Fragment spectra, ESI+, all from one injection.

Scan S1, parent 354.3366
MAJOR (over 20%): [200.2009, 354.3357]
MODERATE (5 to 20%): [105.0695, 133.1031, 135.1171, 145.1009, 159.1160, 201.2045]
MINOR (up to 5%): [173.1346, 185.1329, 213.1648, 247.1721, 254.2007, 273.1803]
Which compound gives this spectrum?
Best ion formula, uncertain: C22H44NO2+. Retention 146 s.
Fragment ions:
- 354.3357: C22H44NO2+ precursor
- 200.2009: C12H26NO+
- 159.1160: C12H15+
- 145.1009: C11H13+
- 135.1171: C10H15+
- 105.0695: C8H9+

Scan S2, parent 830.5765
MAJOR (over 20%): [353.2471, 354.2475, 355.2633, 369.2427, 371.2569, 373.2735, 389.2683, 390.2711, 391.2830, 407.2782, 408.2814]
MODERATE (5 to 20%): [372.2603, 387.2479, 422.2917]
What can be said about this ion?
Best ion formula, uncertain: C48H80NO10+. This ion alone may not settle the call. Retention 152 s.
Fragment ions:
- 422.2917: C24H40NO5+
- 407.2782: C24H39O5+
- 391.2830: C24H39O4+
- 389.2683: C24H37O4+
- 373.2735: C24H37O3+
- 371.2569: C24H35O3+
- 369.2427: C24H33O3+
- 355.2633: C24H35O2+
- 353.2471: C24H33O2+

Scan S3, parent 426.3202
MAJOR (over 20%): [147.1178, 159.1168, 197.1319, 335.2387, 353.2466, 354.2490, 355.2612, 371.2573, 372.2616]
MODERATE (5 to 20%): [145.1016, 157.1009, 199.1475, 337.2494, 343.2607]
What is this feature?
Ion formula C24H44NO5+; adduct and structure open. This scan alone may not settle the call. Retention 155 s.

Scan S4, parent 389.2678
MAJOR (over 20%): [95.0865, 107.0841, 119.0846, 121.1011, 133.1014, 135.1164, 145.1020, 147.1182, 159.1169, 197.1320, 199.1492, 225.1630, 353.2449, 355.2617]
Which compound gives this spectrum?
C24H37O4+; most likely C24H40O6 as [M+H-2H2O]+. No structure assigned. Class: Steroids and steroid derivatives. Retention 156 s.
Fragment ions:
- 225.1630: C17H21+
- 199.1492: C15H19+
- 197.1320: C15H17+
- 159.1169: C12H15+
- 145.1020: C11H13+
- 135.1164: C10H15+
- 133.1014: C10H13+
- 121.1011: C9H13+
- 119.0846: C9H11+
- 95.0865: C7H11+
Ranked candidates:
- 1beta-Hydroxycholic acid, CC(CCC(=O)O)C1CCC2C3C(O)CC4CC(O)CC(O)C4(C)C3CC(O)C12C as [M+H-2H2O]+ (0.06)
- 3-Dehydrocholic acid, CC(CCC(=O)O)C1CCC2C3C(O)CC4CC(=O)CCC4(C)C3CC(O)C12C as [M+H-H2O]+ (0.05)
- CC(CCC(=O)O)C1CCC2C3C(O)C(O)C4CC(O)CCC4(C)C3CC(O)C12C as [M+H-2H2O]+ (0.04)
- CC(CCC(=O)OO)C1CCC2C3C(O)CC4CC(O)CCC4(C)C3CC(O)C12C as [M+H-2H2O]+ (0.04)
- CC(CCC(=O)O)C1CCC2C3C(O)CC4(O)CC(O)CCC4(C)C3CC(O)C12C as [M+H-2H2O]+ (0.03)
- none of these (0.78)

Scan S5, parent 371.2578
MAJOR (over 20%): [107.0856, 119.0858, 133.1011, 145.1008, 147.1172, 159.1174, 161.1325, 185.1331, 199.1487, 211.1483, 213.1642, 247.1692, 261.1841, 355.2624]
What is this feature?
Ion formula C24H35O3+; adduct and structure open. Class: Steroids and steroid derivatives. Retention 156 s.
Fragment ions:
- 261.1841: C17H25O2+
- 247.1692: C16H23O2+
- 213.1642: C16H21+
- 211.1483: C16H19+
- 199.1487: C15H19+
- 185.1331: C14H17+
- 161.1325: C12H17+
- 159.1174: C12H15+
- 147.1172: C11H15+
- 145.1008: C11H13+
- 133.1011: C10H13+
- 119.0858: C9H11+
- 107.0856: C8H11+

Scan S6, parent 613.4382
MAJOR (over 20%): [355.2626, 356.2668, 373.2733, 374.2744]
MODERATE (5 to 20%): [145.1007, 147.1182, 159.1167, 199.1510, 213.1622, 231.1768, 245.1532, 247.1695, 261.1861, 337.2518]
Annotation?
Low-mass fragments fit 159.1167 C12H15+, 145.1007 C11H13+. Retention 158 s.

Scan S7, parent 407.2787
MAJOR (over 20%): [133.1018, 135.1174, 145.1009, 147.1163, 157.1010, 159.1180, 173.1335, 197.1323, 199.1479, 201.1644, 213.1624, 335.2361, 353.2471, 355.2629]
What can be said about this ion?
Ion formula C24H39O5+; adduct and structure open. Class: Steroids and steroid derivatives. Retention 161 s.
Fragment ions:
- 353.2471: C24H33O2+
- 335.2361: C24H31O+
- 201.1644: C15H21+
- 199.1479: C15H19+
- 197.1323: C15H17+
- 173.1335: C13H17+
- 157.1010: C12H13+
- 147.1163: C11H15+
- 145.1009: C11H13+
- 135.1174: C10H15+
- 133.1018: C10H13+

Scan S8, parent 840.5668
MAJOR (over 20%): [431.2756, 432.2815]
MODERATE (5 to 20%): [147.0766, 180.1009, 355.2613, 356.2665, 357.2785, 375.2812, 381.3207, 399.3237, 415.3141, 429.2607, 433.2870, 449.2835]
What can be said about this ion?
Ion formula C48H80NaO10+; adduct and structure open. What was isolated is the M+1 isotope of that ion. Retention 161 s.

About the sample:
Organism: Mus musculus
Instrument: impact
Sample: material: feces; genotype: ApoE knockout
Project: ApoE-Knockout Mice Hypoxia Antibiotics
